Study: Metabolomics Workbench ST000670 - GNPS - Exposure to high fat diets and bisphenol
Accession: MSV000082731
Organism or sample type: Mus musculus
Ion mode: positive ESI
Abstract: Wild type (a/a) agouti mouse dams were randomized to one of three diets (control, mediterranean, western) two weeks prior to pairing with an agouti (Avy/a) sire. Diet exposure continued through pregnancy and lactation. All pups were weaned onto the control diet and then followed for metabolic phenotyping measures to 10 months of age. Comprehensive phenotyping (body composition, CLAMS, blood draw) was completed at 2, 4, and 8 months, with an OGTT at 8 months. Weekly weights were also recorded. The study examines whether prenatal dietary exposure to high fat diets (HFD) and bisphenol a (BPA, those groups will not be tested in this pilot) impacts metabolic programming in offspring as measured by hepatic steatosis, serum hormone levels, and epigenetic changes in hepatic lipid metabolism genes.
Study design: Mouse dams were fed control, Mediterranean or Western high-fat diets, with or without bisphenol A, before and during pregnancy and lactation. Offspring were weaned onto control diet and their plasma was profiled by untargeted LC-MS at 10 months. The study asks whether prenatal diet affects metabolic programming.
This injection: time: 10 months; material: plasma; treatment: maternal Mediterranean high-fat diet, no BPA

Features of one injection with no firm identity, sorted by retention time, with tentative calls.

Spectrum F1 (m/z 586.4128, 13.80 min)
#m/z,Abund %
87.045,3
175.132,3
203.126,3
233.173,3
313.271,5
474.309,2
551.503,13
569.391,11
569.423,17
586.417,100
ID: Small ions: 87.045 C4H7O2+. Formula: undetermined. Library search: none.

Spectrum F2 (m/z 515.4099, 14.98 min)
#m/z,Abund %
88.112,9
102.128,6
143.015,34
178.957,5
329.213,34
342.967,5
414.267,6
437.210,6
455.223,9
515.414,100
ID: Small ions: 102.128 C6H16N+, 88.112 C5H14N+. Formula: undetermined. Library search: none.

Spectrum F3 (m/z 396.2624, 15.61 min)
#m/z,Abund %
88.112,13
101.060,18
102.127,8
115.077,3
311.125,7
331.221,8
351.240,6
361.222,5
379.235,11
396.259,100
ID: Losses from the precursor: NH3 to 379.235, CH3NO to 351.240. Small ions: 102.127 C6H16N+, 88.112 C5H14N+. Ranked ion formulas (unconfirmed): C18H38NO8+ 0.22; C22H35N3NaO2+ 0.10. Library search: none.

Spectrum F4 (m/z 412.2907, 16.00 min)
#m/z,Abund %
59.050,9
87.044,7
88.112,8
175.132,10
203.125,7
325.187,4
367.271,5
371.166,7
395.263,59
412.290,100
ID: Losses from the precursor: NH3 to 395.263. Assigned ions: 395.263 C19H39O8+, 367.271 C18H39O7+, 325.187 C14H29O8+, 175.132 C9H19O3+, 87.044 C4H7O2+. Ion formula probably C19H42NO8+. (p = 0.55).
Chance of each structure for C19H38O8 [M+NH4]+: CC(O)COC(C)COC(C)COC(C)COC(C)COC(C)COC=O (in silico) 0.12; other 0.88

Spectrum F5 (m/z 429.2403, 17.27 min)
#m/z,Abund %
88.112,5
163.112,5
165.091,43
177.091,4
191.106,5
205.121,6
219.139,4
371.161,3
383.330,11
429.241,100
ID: Small ions: 88.112 C5H14N+. Ranked ion formulas (unconfirmed): C24H33N2O5+ 0.09. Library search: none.

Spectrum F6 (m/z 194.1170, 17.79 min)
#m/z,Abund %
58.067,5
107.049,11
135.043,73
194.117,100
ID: Losses from the precursor: C3H9N to 135.043. [M]+ of C11H16NO2; best candidate, uncertain: (4-carboxyphenyl)methyl-trimethylazanium, C[N+](C)(C)Cc1ccc(C(=O)O)cc1. (p = 0.57).
Chance of each structure for C11H16NO2 [M]+: (4-carboxyphenyl)methyl-trimethylazanium, C[N+](C)(C)Cc1ccc(C(=O)O)cc1 0.57; (3-carboxyphenyl)methyl-trimethylazanium, C[N+](C)(C)Cc1cccc(C(=O)O)c1 0.06; other 0.37

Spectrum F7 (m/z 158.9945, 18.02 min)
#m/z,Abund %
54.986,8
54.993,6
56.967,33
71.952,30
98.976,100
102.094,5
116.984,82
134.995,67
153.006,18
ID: Likely inorganic or metal-containing ion. (p = 0.80)

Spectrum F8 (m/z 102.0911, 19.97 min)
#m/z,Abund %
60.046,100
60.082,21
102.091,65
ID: Ion formula probably C5H12NO+.
